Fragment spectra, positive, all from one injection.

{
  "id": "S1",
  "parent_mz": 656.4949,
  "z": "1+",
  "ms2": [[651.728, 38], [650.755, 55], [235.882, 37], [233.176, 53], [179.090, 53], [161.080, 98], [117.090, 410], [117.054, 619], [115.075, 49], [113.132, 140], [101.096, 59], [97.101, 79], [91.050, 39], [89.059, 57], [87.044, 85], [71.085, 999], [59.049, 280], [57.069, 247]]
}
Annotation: Low-mass fragments fit 161.080 C7H13O4+, 117.090 C6H13O2+, 117.054 C5H9O3+, 113.132 C8H17+, 101.096 C6H13O+, 97.101 C7H13+, 89.059 C4H9O2+, 87.044 C4H7O2+, 71.085 C5H11+, 59.049 C3H7O+, 57.069 C4H9+. Tentative formulas, best first: C33H70NO11+ (83% of fragment height). RT = 646 s

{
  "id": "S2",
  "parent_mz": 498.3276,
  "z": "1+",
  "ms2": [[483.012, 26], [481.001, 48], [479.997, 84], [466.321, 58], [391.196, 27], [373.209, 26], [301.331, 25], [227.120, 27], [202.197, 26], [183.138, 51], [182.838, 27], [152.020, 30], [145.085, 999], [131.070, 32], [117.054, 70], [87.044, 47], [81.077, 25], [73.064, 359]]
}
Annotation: Low-mass fragments fit 145.085 C7H13O3+, 117.054 C5H9O3+, 73.064 C4H9O+. RT = 531 s

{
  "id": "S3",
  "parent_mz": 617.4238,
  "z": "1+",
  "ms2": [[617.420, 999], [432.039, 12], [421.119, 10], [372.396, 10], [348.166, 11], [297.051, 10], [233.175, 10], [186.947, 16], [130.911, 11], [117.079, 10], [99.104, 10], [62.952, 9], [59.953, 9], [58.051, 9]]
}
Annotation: Composition C31H62NaO10+; not identified further. This ion alone may not settle the call. RT = 648 s

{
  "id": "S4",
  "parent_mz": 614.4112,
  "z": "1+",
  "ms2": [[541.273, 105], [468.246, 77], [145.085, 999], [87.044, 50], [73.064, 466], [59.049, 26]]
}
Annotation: C29H60NO12+; most likely C29H56O12 as [M+NH4]+. No structure assigned. Estimated probability 0.76. RT = 568 s.
Annotated peaks: 145.085 = C7H13O3+ | 87.044 = C4H7O2+ | 73.064 = C4H9O+

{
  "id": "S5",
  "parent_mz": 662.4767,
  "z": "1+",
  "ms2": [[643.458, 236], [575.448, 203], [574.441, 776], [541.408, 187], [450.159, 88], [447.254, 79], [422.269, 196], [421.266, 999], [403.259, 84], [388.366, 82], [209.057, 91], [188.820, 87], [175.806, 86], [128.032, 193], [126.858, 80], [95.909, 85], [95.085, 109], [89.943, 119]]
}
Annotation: Low-mass fragments fit 95.085 C7H11+. Tentative formulas, best first: C35H69NO8P+ (42% of fragment height). RT = 720 s

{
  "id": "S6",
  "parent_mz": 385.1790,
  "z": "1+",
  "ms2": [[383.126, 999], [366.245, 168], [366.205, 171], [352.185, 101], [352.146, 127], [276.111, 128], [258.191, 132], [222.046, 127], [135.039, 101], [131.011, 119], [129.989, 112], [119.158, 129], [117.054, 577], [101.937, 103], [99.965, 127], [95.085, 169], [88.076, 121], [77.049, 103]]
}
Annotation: Low-mass fragments fit 117.054 C5H9O3+, 95.085 C7H11+, 88.076 C4H10NO+. RT = 710 s

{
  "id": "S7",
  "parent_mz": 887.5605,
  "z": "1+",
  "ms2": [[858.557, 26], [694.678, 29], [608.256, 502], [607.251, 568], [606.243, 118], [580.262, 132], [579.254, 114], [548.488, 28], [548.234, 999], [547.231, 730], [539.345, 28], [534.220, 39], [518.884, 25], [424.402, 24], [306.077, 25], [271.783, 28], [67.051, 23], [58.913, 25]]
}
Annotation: Ion formula probably C55H73N4O6+. The selected precursor is its M+2 isotope peak. RT = 708 s

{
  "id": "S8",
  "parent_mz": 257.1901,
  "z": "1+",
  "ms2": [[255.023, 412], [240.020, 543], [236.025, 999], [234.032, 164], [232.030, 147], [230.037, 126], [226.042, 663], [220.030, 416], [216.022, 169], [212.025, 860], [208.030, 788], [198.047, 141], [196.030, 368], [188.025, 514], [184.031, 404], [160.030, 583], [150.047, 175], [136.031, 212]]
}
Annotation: Composition C18H25O+; not identified further. A better scan would help confirm this. RT = 684 s

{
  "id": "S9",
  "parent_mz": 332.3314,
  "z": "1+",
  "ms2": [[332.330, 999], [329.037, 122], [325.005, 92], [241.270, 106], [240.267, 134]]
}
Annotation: Composition C23H42N+; not identified further. RT = 560 s

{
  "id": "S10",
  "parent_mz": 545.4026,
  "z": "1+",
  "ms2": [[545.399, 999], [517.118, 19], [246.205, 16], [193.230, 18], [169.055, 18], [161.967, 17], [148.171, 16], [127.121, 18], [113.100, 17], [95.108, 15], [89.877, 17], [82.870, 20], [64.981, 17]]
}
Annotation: Composition C28H58NaO8+; not identified further. This ion alone may not settle the call. RT = 707 s

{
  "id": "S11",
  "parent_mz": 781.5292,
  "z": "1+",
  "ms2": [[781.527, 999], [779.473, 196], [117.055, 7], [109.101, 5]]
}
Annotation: Ion formula probably C38H78NaO14+. This ion alone may not settle the call. RT = 591 s

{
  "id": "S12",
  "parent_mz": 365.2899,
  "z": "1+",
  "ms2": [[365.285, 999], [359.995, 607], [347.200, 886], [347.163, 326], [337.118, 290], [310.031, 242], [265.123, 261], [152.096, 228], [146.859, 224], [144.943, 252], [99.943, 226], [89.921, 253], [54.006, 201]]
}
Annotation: Composition C19H41O6+; not identified further. A better scan would help confirm this. RT = 526 s

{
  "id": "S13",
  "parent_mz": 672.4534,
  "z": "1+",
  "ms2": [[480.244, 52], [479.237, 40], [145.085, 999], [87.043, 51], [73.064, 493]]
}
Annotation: C32H66NO13+; most likely C32H62O13 as [M+NH4]+. No structure assigned. Estimated probability 0.86. RT = 583 s.
Annotated peaks: 145.085 = C7H13O3+ | 87.043 = C4H7O2+ | 73.064 = C4H9O+

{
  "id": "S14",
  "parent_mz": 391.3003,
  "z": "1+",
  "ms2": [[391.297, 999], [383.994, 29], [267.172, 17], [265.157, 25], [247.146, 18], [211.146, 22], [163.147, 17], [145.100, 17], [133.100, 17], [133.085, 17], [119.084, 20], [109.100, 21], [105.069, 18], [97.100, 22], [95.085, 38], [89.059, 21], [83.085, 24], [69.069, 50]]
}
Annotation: Low-mass fragments fit 163.147 C12H19+, 145.100 C11H13+, 133.085 C6H13O3+, 109.100 C8H13+, 105.069 C8H9+, 97.100 C7H13+, 95.085 C7H11+, 83.085 C6H11+, 69.069 C5H9+. RT = 715 s

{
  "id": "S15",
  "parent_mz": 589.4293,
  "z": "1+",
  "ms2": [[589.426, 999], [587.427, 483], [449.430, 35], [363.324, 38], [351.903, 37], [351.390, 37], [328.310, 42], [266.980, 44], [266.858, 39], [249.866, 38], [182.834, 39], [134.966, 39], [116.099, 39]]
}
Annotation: Ion formula probably C30H62NaO9+. This ion alone may not settle the call. RT = 706 s

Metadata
Source given for the study: environmental samples
Instrument: LTQ Orbitrap Elite
Latitude and longitude as deposited: 32.55 N, 117.08 W
Setting: river water (Tijuana River)
Method: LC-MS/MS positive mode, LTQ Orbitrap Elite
Material: seawater or river water
Extract: PPL solid-phase extraction
Site: Tijuana River
Title: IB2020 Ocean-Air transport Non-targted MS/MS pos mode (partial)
